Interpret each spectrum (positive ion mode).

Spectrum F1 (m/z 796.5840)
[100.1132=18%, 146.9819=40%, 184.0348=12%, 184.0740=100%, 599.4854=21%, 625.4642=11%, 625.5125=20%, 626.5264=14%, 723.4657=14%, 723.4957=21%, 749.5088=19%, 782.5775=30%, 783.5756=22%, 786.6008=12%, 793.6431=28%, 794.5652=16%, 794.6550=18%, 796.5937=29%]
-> Ion formula probably C45H83NO8P+. Retention time: 10.8 min.

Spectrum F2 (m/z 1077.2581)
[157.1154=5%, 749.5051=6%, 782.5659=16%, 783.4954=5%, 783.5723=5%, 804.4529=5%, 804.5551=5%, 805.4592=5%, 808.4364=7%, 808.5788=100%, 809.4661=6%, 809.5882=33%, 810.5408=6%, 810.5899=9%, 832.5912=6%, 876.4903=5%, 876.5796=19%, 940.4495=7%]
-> Reads as siloxane background ion. This scan alone may not settle the call. Retention time: 10.8 min.

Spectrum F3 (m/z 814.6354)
[114.1302=7%, 146.9813=49%, 184.0731=100% "C5H15NO4P+", 185.0736=10%, 200.0912=8% "C9H14NO4+", 212.1047=92%, 213.1024=6%, 600.5090=7% "C35H71NO4P+", 605.5545=7% "C39H73O4+", 606.5547=5% "C35H77NO4P+", 627.5264=13%, 628.5340=7%, 724.4933=6%, 751.5088=7%, 810.5850=14%, 811.6022=16%, 812.5852=8%, 814.6252=6% "C46H89NO8P+ (precursor)"]
-> Likely the lipid PC 38:2 (C46H88NO8P, [M+H]+). Retention time: 10.8 min.

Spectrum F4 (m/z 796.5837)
[100.1110=26% "C6H14N+", 146.9788=52%, 184.0723=100% "C5H15NO4P+", 212.0996=10%, 599.4976=13%, 600.5038=10%, 625.5125=20%, 723.4879=35% "C41H72O8P+ loss of C4H11N", 724.5073=11%, 737.5073=11% "C42H74O8P+ loss of C3H9N", 749.4969=17%, 750.5053=17%, 782.5787=40%, 783.5440=18%, 784.5782=11%, 786.5985=11%, 794.5895=14%, 796.5792=29% "C45H83NO8P+ (precursor)"]
-> Ion formula probably C45H83NO8P+. Retention time: 10.9 min.

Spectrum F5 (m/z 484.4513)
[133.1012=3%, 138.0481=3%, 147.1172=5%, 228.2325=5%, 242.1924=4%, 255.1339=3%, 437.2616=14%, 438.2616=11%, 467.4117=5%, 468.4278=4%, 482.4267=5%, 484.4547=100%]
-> By mass alone: 147.1172 C11H15+, 133.1012 C10H13+. Formula: undetermined. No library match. Retention time: 11.0 min.

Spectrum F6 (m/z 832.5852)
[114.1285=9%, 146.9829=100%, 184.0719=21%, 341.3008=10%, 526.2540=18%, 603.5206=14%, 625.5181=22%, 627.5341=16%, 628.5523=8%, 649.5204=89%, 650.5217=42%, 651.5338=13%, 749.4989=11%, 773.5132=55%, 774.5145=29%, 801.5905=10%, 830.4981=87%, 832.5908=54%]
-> Mass differences fit C3H9N to 773.5132. By mass alone: 114.1285 C7H16N+. Formula: undetermined. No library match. Retention time: 11.3 min.

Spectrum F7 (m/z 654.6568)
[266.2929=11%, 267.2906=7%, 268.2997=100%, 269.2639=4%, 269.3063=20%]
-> Ranked ion formulas (unconfirmed): C45H84NO+ 0.17. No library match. Retention time: 11.3 min.

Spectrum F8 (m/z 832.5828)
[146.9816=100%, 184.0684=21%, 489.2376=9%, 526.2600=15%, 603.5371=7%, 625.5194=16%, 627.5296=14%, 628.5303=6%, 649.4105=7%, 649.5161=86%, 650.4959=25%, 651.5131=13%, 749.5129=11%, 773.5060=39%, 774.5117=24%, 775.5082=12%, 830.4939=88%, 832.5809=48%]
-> Ion formula probably C48H83NO8P+. Retention time: 11.4 min.

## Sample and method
Source given for the study: animalia
Instrument: maXis
Preparation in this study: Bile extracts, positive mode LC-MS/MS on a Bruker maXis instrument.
Material: bile
Method: positive mode LC-MS/MS, maXis
Data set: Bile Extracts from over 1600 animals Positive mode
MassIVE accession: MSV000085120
